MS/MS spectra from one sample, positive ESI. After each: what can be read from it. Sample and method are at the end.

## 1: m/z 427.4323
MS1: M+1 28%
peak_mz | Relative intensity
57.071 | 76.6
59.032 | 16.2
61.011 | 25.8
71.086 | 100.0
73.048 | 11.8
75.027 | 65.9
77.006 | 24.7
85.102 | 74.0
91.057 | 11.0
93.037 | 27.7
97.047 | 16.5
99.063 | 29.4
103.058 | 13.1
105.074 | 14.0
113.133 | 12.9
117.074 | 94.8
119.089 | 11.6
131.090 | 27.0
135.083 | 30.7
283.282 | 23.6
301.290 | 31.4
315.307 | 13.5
Fragments with one fitting formula: 113.133 C8H17+, 85.102 C6H13+. It comes off at 571 s. Energy setting: 30.

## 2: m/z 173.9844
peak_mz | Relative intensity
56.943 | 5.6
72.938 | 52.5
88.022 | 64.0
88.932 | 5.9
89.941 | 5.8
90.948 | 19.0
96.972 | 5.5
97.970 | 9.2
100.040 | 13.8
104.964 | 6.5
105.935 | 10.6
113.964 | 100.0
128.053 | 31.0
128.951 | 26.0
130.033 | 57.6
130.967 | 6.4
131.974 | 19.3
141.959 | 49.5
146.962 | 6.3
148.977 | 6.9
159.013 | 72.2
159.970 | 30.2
Likely inorganic or metal-containing ion. It comes off at 571 s. Energy setting: 30.

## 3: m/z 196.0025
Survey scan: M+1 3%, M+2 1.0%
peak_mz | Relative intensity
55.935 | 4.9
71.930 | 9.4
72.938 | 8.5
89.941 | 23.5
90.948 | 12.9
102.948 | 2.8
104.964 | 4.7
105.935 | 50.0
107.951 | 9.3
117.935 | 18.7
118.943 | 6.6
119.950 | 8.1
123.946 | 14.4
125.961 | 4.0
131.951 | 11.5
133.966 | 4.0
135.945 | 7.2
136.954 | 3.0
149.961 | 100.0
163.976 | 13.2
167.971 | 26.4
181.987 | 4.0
Likely inorganic or metal-containing ion. It comes off at 572 s. Energy setting: 30.

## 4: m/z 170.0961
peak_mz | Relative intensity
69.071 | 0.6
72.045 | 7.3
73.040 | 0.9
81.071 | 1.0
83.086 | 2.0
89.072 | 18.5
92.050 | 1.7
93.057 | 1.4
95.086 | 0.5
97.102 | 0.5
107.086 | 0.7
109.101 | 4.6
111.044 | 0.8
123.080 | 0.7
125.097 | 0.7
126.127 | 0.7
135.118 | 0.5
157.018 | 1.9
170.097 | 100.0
The ion is C12H12N+. It comes off at 573 s. Energy setting: 30.

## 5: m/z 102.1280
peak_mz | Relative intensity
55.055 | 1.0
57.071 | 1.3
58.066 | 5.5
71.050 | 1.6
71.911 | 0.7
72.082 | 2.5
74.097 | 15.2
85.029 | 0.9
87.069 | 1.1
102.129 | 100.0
[M+H]+ of C6H15N, probably Triethylamine, CCN(CC)CC. Likely class: Organonitrogen compounds. It comes off at 574 s. Energy setting: 30.
Peak assignments: 102.129 = C6H16N+ (precursor) | 74.097 = C4H12N+ loss of C2H4 | 72.082 = C4H10N+ loss of C2H6 | 58.066 = C3H8N+ loss of C3H8 | 57.071 = C4H9+ loss of C2H7N | 55.055 = C4H7+ loss of C2H9N
Structure candidates for C6H15N [M+H]+, most likely first: Triethylamine, CCN(CC)CC, p=0.76 | other, p=0.24

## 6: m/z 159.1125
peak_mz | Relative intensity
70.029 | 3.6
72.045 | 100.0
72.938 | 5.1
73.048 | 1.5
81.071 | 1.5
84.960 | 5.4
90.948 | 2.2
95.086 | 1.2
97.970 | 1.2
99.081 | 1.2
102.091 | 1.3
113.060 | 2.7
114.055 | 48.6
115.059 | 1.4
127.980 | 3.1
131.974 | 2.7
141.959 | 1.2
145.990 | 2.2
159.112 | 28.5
Tentatively N,N-dimethylmorpholine-4-carboxamide, CN(C)C(=O)N1CCOCC1 (C7H14N2O2, [M+H]+). It comes off at 574 s. Energy setting: 30.
Peak assignments: 159.112 = C7H15N2O2+ (precursor) | 114.055 = C5H8NO2+ loss of C2H7N | 72.045 = C3H6NO+ loss of C4H9NO
Structure candidates for C7H14N2O2 [M+H]+, most likely first: N,N-dimethylmorpholine-4-carboxamide, CN(C)C(=O)N1CCOCC1, p=0.55 | other, p=0.45

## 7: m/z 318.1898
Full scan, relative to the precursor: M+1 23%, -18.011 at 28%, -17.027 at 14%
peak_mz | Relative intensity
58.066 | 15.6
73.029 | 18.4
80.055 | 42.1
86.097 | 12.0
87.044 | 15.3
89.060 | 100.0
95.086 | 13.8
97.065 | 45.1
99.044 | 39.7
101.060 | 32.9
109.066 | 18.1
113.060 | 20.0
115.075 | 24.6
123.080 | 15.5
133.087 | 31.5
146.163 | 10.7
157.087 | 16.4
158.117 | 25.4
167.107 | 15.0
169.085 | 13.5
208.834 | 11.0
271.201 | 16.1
The ion is C15H28NO6+. A better scan would help confirm this. It comes off at 574 s. Energy setting: 30.
Peak assignments: 167.107 = C10H15O2+ | 158.117 = C8H16NO2+ | 157.087 = C8H13O3+ | 133.087 = C6H13O3+ | 123.080 = C8H11O+ | 115.075 = C6H11O2+ | 113.060 = C6H9O2+ | 109.066 = C7H9O+ | 101.060 = C5H9O2+ | 99.044 = C5H7O2+ | 97.065 = C6H9O+ | 95.086 = C7H11+ | 89.060 = C4H9O2+ | 87.044 = C4H7O2+ | 73.029 = C3H5O2+

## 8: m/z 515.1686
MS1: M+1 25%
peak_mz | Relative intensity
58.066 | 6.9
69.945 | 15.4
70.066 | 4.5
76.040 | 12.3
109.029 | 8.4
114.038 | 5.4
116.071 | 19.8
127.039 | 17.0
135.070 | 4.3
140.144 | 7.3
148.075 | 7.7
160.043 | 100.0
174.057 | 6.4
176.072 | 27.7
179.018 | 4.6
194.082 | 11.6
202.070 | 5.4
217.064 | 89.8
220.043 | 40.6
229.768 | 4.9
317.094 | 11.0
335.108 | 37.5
Precursor loses C6H12O6 to 335.108. Fragments with one fitting formula: 140.144 C9H18N+, 127.039 C6H7O3+, 116.071 C5H10NO2+, 109.029 C6H5O2+, 76.040 C2H6NO2+. It comes off at 575 s. Energy setting: 30.

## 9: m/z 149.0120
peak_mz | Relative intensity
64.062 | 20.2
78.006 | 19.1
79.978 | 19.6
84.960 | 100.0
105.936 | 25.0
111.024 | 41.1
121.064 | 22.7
Likely inorganic or metal-containing ion. A better scan would help confirm this. It comes off at 575 s. Energy setting: 30.

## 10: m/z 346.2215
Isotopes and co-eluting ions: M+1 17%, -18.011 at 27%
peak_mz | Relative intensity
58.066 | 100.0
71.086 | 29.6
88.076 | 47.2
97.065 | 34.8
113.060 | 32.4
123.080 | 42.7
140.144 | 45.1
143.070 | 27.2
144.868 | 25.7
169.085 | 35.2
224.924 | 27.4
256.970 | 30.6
Ion formula probably C17H32NO6+. It comes off at 576 s. Energy setting: 30.
Peak assignments: 143.070 = C7H11O3+ | 140.144 = C9H18N+ | 123.080 = C8H11O+ | 113.060 = C6H9O2+ | 97.065 = C6H9O+ | 88.076 = C4H10NO+ | 71.086 = C5H11+ | 58.066 = C3H8N+

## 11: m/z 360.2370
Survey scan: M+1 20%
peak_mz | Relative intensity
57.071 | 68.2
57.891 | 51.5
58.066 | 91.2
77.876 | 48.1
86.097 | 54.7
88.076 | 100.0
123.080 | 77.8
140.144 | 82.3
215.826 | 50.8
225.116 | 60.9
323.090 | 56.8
Ion formula probably C18H34NO6+. It comes off at 576 s. Energy setting: 30.
Peak assignments: 140.144 = C9H18N+ | 123.080 = C8H11O+ | 88.076 = C4H10NO+ | 86.097 = C5H12N+ | 58.066 = C3H8N+ | 57.071 = C4H9+

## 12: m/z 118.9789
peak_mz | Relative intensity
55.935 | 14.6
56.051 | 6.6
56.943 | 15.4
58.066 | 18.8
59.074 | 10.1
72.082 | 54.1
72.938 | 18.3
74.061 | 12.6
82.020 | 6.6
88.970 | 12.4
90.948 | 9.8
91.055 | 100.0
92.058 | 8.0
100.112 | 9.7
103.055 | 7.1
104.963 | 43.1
Likely inorganic or metal-containing ion. A better scan would help confirm this. It comes off at 576 s. Energy setting: 30.

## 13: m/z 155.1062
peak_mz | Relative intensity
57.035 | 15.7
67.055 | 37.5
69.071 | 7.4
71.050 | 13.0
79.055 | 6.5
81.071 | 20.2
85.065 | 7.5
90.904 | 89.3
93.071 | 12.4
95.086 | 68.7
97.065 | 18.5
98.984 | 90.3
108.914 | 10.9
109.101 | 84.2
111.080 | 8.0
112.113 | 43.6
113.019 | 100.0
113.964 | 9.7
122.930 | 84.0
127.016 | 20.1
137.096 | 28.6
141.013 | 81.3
The ion is C9H15O2+. Much of the strong signal is not assigned to this ion. The spectrum may be mixed. It comes off at 576 s. Energy setting: 30.

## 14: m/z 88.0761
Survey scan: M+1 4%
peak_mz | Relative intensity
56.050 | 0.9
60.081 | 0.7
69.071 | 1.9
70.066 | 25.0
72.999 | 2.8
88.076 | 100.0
The ion is C4H10NO+. It comes off at 577 s. Energy setting: 30.
Peak assignments: 88.076 = C4H10NO+ (precursor) | 70.066 = C4H8N+ loss of H2O
Structure candidates, most likely first: Diethanolamine, OCCNCCO as [M+H-H2O]+, p=0.28 | 1,2-dimethylaziridin-2-ol, CN1CC1(C)O as [M+H]+, p=0.05 | 2-(1-Aziridinyl)ethanol, OCCN1CC1 as [M+H]+, p=0.04 | other, p=0.63

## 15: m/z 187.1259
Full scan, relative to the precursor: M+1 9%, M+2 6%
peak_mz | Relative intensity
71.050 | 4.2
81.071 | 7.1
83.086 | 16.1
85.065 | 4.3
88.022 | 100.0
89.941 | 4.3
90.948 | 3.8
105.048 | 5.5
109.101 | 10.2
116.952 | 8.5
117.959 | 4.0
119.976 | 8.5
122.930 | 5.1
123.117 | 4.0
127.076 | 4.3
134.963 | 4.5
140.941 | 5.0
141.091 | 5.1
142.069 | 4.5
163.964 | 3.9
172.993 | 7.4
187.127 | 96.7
Tentatively 3-cyclohexyl-1,1-dimethylthiourea, CN(C)C(=S)NC1CCCCC1 (C9H18N2S, [M+H]+). It comes off at 577 s. Energy setting: 30.
Peak assignments: 187.127 = C9H19N2S+ (precursor) | 142.069 = C7H12NS+ loss of C2H7N | 109.101 = C8H13+ loss of CH6N2S | 105.048 = C3H9N2S+ loss of C6H10 | 88.022 = C3H6NS+ loss of C6H13N | 83.086 = C6H11+ | 81.071 = C6H9+
Structure candidates for C9H18N2S [M+H]+, most likely first: 3-cyclohexyl-1,1-dimethylthiourea, CN(C)C(=S)NC1CCCCC1, p=0.59 | other, p=0.41

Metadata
Source: Homo sapiens
Mass spectrometer: Agilent 6545 QTOF
Extract: 80% methanol
Material: breast cancer cells
Genotype: control (empty vector)
Strain: MDA-MB-231
Run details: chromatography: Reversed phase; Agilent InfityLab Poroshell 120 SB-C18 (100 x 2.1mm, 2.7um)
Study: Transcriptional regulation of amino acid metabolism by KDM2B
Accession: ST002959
